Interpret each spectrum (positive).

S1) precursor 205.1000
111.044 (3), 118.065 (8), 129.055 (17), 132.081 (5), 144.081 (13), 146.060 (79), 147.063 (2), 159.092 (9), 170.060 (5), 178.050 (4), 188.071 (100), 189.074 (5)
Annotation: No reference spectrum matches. No formula scored well. Eluted at 67 s.

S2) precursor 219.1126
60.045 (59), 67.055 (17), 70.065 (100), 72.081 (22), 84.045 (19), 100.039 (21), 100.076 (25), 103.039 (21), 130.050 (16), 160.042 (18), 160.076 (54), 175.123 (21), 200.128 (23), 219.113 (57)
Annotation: Ion C12H15N2O2+, likely [M+H]+ of C12H14N2O2; structure open. Eluted at 67 s.
Peak assignments: m/z 60.045 C2H6NO+ (loss of C10H9NO); m/z 67.055 C5H7+ (loss of C7H8N2O2); m/z 70.065 C4H8N+ (loss of C8H7NO2); m/z 72.081 C4H10N+ (loss of C8H5NO2); m/z 84.045 C4H6NO+ (loss of C8H9NO); m/z 100.039 C4H6NO2+ (loss of C8H9N); m/z 100.076 C5H10NO+ (loss of C7H5NO); m/z 160.076 C10H10NO+ (loss of C2H5NO); m/z 175.123 C11H15N2+ (loss of CO2); m/z 219.113 precursor

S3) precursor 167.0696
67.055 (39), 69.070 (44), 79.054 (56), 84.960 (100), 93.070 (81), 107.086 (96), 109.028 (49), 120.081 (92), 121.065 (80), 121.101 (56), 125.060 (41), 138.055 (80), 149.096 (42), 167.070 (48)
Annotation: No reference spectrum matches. No formula scored well. Precursor loses C2H2O to 125.060, CH2O2 to 121.065, C2H2O3 to 93.070. By mass alone: 107.086 C8H11+, 93.070 C7H9+, 79.054 C6H7+, 69.070 C5H9+, 67.055 C5H7+. Eluted at 68 s.

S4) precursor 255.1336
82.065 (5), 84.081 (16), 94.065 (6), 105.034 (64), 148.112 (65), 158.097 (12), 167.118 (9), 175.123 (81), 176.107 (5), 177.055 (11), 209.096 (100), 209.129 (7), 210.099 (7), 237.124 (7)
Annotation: Ion C12H19N2O4+, likely [M+H]+ of C12H18N2O4; structure open. Eluted at 68 s.
Chance of each structure for C12H18N2O4 [M+H]+: pyrraline, NC(CCCCn1c(C=O)ccc1CO)C(=O)O (24%); not listed (76%)
Peak assignments: m/z 82.065 C5H8N+ (loss of C7H11NO4); m/z 84.081 C5H10N+ (loss of C7H9NO4); m/z 94.065 C6H8N+ (loss of C6H11NO4); m/z 105.034 C7H5O+ (loss of C5H14N2O3); m/z 148.112 C10H14N+ (loss of C2H5NO4); m/z 158.097 C11H12N+ (loss of CH7NO4); m/z 167.118 C9H15N2O+ (loss of C3H4O3); m/z 175.123 C11H15N2+ (loss of CH4O4); m/z 176.107 C11H14NO+ (loss of CH5NO3); m/z 177.055 C10H9O3+ (loss of C2H10N2O); m/z 209.129 C11H17N2O2+ (loss of CH2O2); m/z 237.124 C12H17N2O3+ (loss of H2O)

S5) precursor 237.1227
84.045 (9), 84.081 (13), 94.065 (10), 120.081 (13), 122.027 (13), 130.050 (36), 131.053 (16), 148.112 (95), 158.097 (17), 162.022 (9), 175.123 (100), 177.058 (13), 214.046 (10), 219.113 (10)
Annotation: Ion C12H17N2O3+, likely [M+H]+ of C12H16N2O3; structure open. Eluted at 68 s.
Peak assignments: m/z 84.045 C4H6NO+ (loss of C8H11NO2); m/z 84.081 C5H10N+ (loss of C7H7NO3); m/z 94.065 C6H8N+ (loss of C6H9NO3); m/z 120.081 C8H10N+ (loss of C4H7NO3); m/z 130.050 C5H8NO3+ (loss of C7H9N); m/z 148.112 C10H14N+ (loss of C2H3NO3); m/z 158.097 C11H12N+ (loss of CH5NO3); m/z 175.123 C11H15N2+ (loss of CH2O3); m/z 219.113 C12H15N2O2+ (loss of H2O)

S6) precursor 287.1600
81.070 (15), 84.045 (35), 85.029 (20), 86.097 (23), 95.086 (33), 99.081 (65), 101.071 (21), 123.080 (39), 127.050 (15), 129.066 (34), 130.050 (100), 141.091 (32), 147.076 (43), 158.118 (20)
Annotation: Ion C13H23N2O5+, likely [M+H]+ of C13H22N2O5; structure open. Class: Carboxylic acids and derivatives. Eluted at 68 s.
Peak assignments: m/z 81.070 C6H9+; m/z 84.045 C4H6NO+; m/z 85.029 C4H5O2+; m/z 86.097 C5H12N+; m/z 95.086 C7H11+ (loss of C6H12N2O5); m/z 99.081 C6H11O+ (loss of C7H12N2O4); m/z 101.071 C4H9N2O+ (loss of C9H14O4); m/z 123.080 C8H11O+ (loss of C5H12N2O4); m/z 127.050 C5H7N2O2+ (loss of C8H16O3); m/z 129.066 C5H9N2O2+ (loss of C8H14O3); m/z 130.050 C5H8NO3+ (loss of C8H15NO2); m/z 141.091 C8H13O2+ (loss of C5H10N2O3); m/z 147.076 C5H11N2O3+ (loss of C8H12O2); m/z 158.118 C8H16NO2+ (loss of C5H7NO3)

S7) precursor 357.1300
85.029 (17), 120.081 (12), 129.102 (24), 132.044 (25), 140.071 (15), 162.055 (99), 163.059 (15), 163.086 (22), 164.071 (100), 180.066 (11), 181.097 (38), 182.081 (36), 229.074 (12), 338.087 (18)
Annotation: Ion C15H21N2O8+, likely [M+NH4]+ of C15H17NO8; structure open. This scan alone may not settle the call. Eluted at 68 s.
Chance of each structure for C15H17NO8 [M+NH4]+: 6-Hydroxy-5-methoxyindole glucuronide, COc1cc2cc[nH]c2cc1OC1OC(C(=O)O)C(O)C(O)C1O (7%); 5-Hydroxy-6-methoxyindole glucuronide, COc1cc2[nH]ccc2cc1OC1OC(C(=O)O)C(O)C(O)C1O (3%); not listed (90%)
Peak assignments: m/z 85.029 C4H5O2+; m/z 120.081 C8H10N+; m/z 129.102 C6H13N2O+; m/z 132.044 C8H6NO+; m/z 140.071 C7H10NO2+; m/z 162.055 C9H8NO2+ (loss of C6H13NO6); m/z 163.086 C9H11N2O+ (loss of C6H10O7); m/z 164.071 C9H10NO2+ (loss of C6H11NO6); m/z 180.066 C9H10NO3+ (loss of C6H11NO5); m/z 181.097 C9H13N2O2+ (loss of C6H8O6); m/z 182.081 C9H12NO3+ (loss of C6H9NO5); m/z 229.074 C13H11NO3+•

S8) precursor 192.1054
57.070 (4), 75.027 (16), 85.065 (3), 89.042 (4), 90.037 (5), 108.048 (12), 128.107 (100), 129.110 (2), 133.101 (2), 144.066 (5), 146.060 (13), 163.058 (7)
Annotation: Ion C8H18NO2S+, likely [M+H]+ of C8H17NO2S; structure open. Eluted at 69 s.
Peak assignments: m/z 75.027 C3H7S+ (loss of C5H11NO2); m/z 90.037 C3H8NS+ (loss of C5H10O2); m/z 108.048 C3H10NOS+ (loss of C5H8O); m/z 128.107 C7H14NO+ (loss of CH4OS)

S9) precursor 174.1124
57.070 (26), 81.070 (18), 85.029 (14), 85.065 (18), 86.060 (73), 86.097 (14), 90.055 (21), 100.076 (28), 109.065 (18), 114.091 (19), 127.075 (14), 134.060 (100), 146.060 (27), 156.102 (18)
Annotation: Ion C8H16NO3+, likely [M+H]+ of C8H15NO3; structure open. Eluted at 70 s.
Peak assignments: m/z 57.070 C4H9+ (loss of C4H7NO3); m/z 81.070 C6H9+ (loss of C2H7NO3); m/z 85.029 C4H5O2+ (loss of C4H11NO); m/z 85.065 C5H9O+ (loss of C3H7NO2); m/z 86.060 C4H8NO+ (loss of C4H8O2); m/z 86.097 C5H12N+ (loss of C3H4O3); m/z 90.055 C3H8NO2+ (loss of C5H8O); m/z 100.076 C5H10NO+ (loss of C3H6O2); m/z 109.065 C7H9O+ (loss of CH7NO2); m/z 114.091 C6H12NO+ (loss of C2H4O2); m/z 127.075 C7H11O2+ (loss of CH5NO); m/z 156.102 C8H14NO2+ (loss of H2O)

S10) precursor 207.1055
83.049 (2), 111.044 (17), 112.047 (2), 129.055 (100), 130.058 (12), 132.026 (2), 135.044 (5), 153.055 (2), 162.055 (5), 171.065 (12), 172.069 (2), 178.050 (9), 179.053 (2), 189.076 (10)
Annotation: Ion C8H16NO5+, likely [M+NH4]+ of C8H12O5; structure open. The selected precursor is its M+1 isotope peak. Eluted at 71 s.

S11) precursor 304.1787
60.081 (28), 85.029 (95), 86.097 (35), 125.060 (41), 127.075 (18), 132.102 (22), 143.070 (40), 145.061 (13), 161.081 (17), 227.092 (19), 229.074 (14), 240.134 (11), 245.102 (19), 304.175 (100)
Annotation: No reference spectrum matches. No formula scored well. By mass alone: 86.097 C5H12N+, 85.029 C4H5O2+, 60.081 C3H10N+. Possible markers: 86.097 (leucine or isoleucine immonium), 85.029 (the acylcarnitine marker). Eluted at 72 s.

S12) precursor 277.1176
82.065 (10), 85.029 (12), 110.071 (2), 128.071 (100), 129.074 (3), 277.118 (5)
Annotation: Best ion formula, uncertain: C14H17N2O4+. Eluted at 72 s.
Peak assignments: m/z 82.065 C5H8N+ (loss of C9H9NO4); m/z 85.029 C4H5O2+ (loss of C10H12N2O2); m/z 128.071 C6H10NO2+ (loss of C8H7NO2); m/z 277.118 precursor

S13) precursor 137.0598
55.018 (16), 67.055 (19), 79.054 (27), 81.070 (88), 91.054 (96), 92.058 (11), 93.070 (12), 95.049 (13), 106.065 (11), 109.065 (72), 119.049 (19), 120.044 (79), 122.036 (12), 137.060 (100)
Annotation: Ion C8H9O2+, likely [M+H]+ of C8H8O2; structure open. Eluted at 73 s.
Chance of each structure for C8H8O2 [M+H]+: 4-ethylcyclohexa-3,5-diene-1,2-dione, CCC1=CC(=O)C(=O)C=C1 (5%); 3-ethylcyclohexa-3,5-diene-1,2-dione, CCC1=CC=CC(=O)C1=O (5%); 2,6-Dimethylbenzoquinone, CC1=CC(=O)C=C(C)C1=O (4%); not listed (86%)
Peak assignments: m/z 55.018 C3H3O+ (loss of C5H6O); m/z 67.055 C5H7+ (loss of C3H2O2); m/z 79.054 C6H7+ (loss of C2H2O2); m/z 81.070 C6H9+ (loss of C2O2); m/z 91.054 C7H7+ (loss of CH2O2); m/z 93.070 C7H9+ (loss of CO2); m/z 95.049 C6H7O+ (loss of C2H2O); m/z 109.065 C7H9O+ (loss of CO); m/z 119.049 C8H7O+ (loss of H2O); m/z 122.036 C7H6O2+•; m/z 137.060 precursor

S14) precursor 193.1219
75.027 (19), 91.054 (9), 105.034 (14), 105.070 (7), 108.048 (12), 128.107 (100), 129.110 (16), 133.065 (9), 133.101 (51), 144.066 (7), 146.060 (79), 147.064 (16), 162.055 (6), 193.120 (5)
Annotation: Ion C12H17O2+, likely [M+H]+ of C12H16O2; structure open. Much of the strong signal is not assigned to this ion. Eluted at 74 s.

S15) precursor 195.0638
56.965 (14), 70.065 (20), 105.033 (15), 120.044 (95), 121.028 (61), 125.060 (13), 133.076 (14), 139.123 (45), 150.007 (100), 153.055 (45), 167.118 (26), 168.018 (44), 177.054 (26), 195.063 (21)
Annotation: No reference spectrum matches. No formula scored well. Precursor loses H2O to 177.054. Eluted at 75 s.

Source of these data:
Organism: Homo sapiens
Acquired on: Q Exactive
This injection: clinical group: healthy; material: urine; extract: methanol; method: C18 positive ESI, Q Exactive
Dataset: Amerindians UrbanizationGradient
MassIVE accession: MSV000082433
